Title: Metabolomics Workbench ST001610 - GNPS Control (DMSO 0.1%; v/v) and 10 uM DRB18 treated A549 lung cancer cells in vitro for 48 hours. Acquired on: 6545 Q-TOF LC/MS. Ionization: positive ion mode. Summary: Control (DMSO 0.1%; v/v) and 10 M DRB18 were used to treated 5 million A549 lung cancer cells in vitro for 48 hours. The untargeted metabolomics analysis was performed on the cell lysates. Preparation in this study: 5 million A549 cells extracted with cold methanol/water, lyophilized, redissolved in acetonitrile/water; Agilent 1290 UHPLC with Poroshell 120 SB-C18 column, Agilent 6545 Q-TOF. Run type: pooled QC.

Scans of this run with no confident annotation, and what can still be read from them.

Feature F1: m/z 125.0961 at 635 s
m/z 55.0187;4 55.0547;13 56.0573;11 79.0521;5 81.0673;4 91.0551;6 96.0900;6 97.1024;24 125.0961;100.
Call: Best ion formula, uncertain: C8H13O+.

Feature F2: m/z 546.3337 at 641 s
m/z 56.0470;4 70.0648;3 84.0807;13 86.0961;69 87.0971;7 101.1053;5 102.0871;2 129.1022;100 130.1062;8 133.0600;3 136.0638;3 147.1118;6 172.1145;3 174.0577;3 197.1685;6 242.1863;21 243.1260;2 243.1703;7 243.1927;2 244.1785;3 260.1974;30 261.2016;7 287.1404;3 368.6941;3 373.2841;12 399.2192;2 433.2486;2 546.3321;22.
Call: By mass alone: 147.1118 C6H15N2O2+, 86.0961 C5H12N+, 84.0807 C5H10N+. Formula candidates: C33H44N3O4+ (score 0.48, explains 70%).

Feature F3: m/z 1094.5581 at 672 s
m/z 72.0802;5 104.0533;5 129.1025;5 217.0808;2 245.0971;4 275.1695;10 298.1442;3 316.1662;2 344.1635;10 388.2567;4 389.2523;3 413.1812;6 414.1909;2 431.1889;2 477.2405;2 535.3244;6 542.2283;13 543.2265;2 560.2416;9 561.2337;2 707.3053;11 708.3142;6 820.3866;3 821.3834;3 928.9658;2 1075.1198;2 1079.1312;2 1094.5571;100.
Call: By mass alone: 129.1025 C6H13N2O+, 72.0802 C4H10N+.

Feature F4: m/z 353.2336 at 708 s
m/z 55.0524;12 67.0519;7 69.0696;20[C5H9+] 71.0467;9 71.0861;18[C5H11+] 81.0704;12[C6H9+] 83.0494;21[C5H7O+] 91.0528;18 93.0693;29[C7H9+] 95.0505;9 99.0802;10[C6H11O+] 101.0593;50[C5H9O2+] 102.0616;10 107.0853;11[C8H11+] 111.0435;100[C6H7O2+] 112.0486;9 119.0865;18 121.0646;7[C8H9O+] 129.0558;19 157.1000;14 163.0713;8 169.0982;10 181.0876;19 189.1621;15 193.0855;7[C11H13O3+ (loss of C9H20O2)] 199.1500;7 203.1824;7 317.2127;9[C20H29O3+ (loss of 2 H2O)].
Call: Tentatively PGI2, CCCCCC(O)C=CC1C(O)CC2OC(=CCCCC(=O)O)CC21 or a related isomer (C20H32O5, [M+H]+). Confidence 0.52.
Possible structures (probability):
  30% 6-keto-PGF1a, CCCCCC(O)C=CC1C(O)CC(O)C1CC(=O)CCCCC(=O)O as [M+H-H2O]+
  19% PGI2, CCCCCC(O)C=CC1C(O)CC2OC(=CCCCC(=O)O)CC21 as [M+H]+
  51% not listed

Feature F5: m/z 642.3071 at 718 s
m/z 76.0219;12[C2H6NS+] 76.0375;6 86.0919;6 95.0819;5 102.0547;4[C4H8NO2+] 145.0582;17 158.1017;5 162.0193;23 179.0479;100 181.0479;6 189.0358;5 215.1414;7 233.0630;8[C13H13O2S+] 281.1921;9[C17H29OS+] 282.1942;5 291.0654;8 299.1997;45[C20H27O2+] 300.2050;9 301.2133;7[C15H29N2O4+] 308.0913;56 309.0895;5 317.2067;14[C15H29N2O5+] 392.2344;6[C21H34N3O2S+] 477.2480;7 478.2312;6[C27H32N3O5+ (loss of C3H16O5S)] 479.2407;8 531.2449;6 624.2917;7[C30H46N3O9S+ (loss of H2O)].
Call: Tentatively prostaglandin A2-S-(R)-glutathione, CCCCCC(O)C=CC1C(SCC(NC(=O)CCC(N)C(=O)O)C(=O)NCC(=O)O)CC(=O)C1CC=CCCCC(=O)O or a related isomer (C30H47N3O10S, [M+H]+). Confidence 0.50.
Possible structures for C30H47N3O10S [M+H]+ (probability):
  28% prostaglandin J2-S-(S)-glutathione, CCCCCC(O)C=CC1C(=O)CC(SCC(NC(=O)CCC(N)C(=O)O)C(=O)NCC(=O)O)C1CC=CCCCC(=O)O
  18% prostaglandin A2-S-(R)-glutathione, CCCCCC(O)C=CC1C(SCC(NC(=O)CCC(N)C(=O)O)C(=O)NCC(=O)O)CC(=O)C1CC=CCCCC(=O)O
  54% not listed

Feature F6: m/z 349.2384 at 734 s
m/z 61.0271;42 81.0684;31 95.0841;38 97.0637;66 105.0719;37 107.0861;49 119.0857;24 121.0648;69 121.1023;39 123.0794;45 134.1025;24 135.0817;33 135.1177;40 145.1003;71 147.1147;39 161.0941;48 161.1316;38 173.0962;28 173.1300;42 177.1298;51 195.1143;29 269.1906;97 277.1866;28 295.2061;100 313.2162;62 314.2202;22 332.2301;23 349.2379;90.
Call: The ion is C21H33O4+. A better scan would help confirm this.

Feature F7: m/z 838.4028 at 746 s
m/z 70.0642;15[C4H8N+] 72.0806;25[C4H10N+] 86.0966;16[C5H12N+] 104.0521;30[C4H10NS+] 120.0792;14 203.1229;7 217.0815;7[C8H13N2O5+] 245.0957;72 246.0962;7 279.1708;18[C15H23N2O3+] 300.1431;8 316.1605;15 316.1752;9 318.1423;8 344.1629;100 345.1677;25 346.1725;6 364.1562;9 413.1851;45 414.1886;9 431.1982;11 432.1994;6 447.1785;8 542.2266;38 543.2321;20 560.2413;11 725.3453;7 730.3243;6.
Call: Best ion formula, uncertain: C38H60N7O12S+. Confidence 0.69.

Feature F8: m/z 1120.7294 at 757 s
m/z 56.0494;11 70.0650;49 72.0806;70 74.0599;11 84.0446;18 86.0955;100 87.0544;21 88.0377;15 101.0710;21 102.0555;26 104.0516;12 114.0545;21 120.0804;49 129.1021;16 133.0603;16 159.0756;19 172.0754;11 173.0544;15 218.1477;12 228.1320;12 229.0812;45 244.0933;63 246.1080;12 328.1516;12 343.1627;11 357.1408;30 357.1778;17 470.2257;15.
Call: By mass alone: 159.0756 C6H11N2O3+, 120.0804 C8H10N+, 114.0545 C5H8NO2+, 102.0555 C4H8NO2+, 101.0710 C4H9N2O+, 87.0544 C3H7N2O+, 86.0955 C5H12N+, 84.0446 C4H6NO+, 74.0599 C3H8NO+, 72.0806 C4H10N+, 70.0650 C4H8N+, 56.0494 C3H6N+.

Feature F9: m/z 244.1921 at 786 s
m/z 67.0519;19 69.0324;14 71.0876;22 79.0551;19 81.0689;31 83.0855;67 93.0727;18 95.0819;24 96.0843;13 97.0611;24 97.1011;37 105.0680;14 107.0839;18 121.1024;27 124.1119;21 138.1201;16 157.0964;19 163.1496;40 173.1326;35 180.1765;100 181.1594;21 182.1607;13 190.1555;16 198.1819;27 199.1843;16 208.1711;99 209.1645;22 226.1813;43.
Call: Best ion formula, uncertain: C13H26NO3+. Another ion of the same compound would help confirm this.

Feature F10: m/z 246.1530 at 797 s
m/z 55.0186;27[C3H3O+ (loss of C9H21NOS)] 55.0542;49[C4H7+ (loss of C8H17NO2S)] 57.0689;28[C4H9+ (loss of C8H15NO2S)] 58.9945;22[C2H3S+ (loss of C10H21NO2)] 67.0544;19[C5H7+ (loss of C7H17NO2S)] 69.0692;68[C5H9+ (loss of C7H15NO2S)] 74.0026;23 76.0223;41[C2H6NS+ (loss of C10H18O2)] 78.0176;21 81.0709;49 83.0831;21 86.9893;88[C3H3OS+ (loss of C9H21NO)] 87.0276;47 88.0366;46 90.0359;16 97.0955;21 101.0424;41[C5H9S+ (loss of C7H15NO2)] 104.9970;30 116.0511;46 120.0110;17[C3H6NO2S+ (loss of C9H18)] 131.0203;18 142.1578;100 143.1635;19 157.1040;16[C9H17S+ (loss of C3H7NO2)] 200.1478;57[C11H22NS+ (loss of CH2O2)] 229.1254;68[C12H21O2S+ (loss of NH3)] 231.1170;16 246.1537;63[C12H24NO2S+ precursor].
Call: The ion is C12H24NO2S+. Class: Carboxylic acids and derivatives. Confidence 1.00.

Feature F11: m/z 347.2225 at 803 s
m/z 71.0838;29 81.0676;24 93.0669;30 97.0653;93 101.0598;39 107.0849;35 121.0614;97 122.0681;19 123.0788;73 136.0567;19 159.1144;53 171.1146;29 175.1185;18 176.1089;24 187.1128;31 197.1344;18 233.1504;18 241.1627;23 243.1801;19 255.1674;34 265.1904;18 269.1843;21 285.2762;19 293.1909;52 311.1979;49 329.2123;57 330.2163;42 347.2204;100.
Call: The ion is C21H31O4+. Some main peaks are unassigned, so the spectrum may be mixed.

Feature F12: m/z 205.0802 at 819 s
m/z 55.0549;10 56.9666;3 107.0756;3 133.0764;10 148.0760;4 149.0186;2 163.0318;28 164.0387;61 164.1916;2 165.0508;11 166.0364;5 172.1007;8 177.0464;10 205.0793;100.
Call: Best ion formula, uncertain: C11H13N2S+. The call may need more than this one scan.

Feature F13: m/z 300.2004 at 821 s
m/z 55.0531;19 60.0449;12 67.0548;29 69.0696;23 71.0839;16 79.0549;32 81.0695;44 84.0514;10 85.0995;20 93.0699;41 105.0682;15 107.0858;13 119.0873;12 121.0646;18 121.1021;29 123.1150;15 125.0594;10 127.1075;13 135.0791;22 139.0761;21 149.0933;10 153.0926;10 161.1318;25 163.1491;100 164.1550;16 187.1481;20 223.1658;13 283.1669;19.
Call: The ion is C16H30NO2S+.

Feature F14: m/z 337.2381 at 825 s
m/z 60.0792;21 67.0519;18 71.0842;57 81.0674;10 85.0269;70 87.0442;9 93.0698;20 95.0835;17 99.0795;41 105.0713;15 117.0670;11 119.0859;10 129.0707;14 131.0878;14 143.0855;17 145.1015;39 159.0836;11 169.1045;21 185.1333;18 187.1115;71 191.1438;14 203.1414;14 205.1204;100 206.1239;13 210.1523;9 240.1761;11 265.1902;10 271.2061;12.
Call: By mass alone: 145.1015 C11H13+, 129.0707 C10H9+, 119.0859 C9H11+, 93.0698 C7H9+, 87.0442 C4H7O2+.

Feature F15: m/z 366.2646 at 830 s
m/z 60.0805;27[C3H10N+] 67.0547;8[C5H7+] 81.0692;6[C6H9+] 82.0717;3 83.0847;4 85.0282;100[C4H5O2+] 86.0322;11 93.0697;7[C7H9+] 95.0854;13[C7H11+] 103.0399;2 105.0723;3 107.0869;3 109.0993;8 121.1017;10[C9H13+] 123.1183;3 131.0879;5 137.1302;4 144.1017;5[C7H14NO2+] 149.0962;4 157.0497;3 161.1299;5 163.1448;8 197.1295;2 205.1587;4 215.1438;3 299.1975;6 317.2125;8[C20H29O3+ (loss of CH7NO)] 366.2656;32[C21H36NO4+ precursor].
Call: Probably CAR 14:3, C21H35NO4, as [M+H]+. Confidence 0.75.
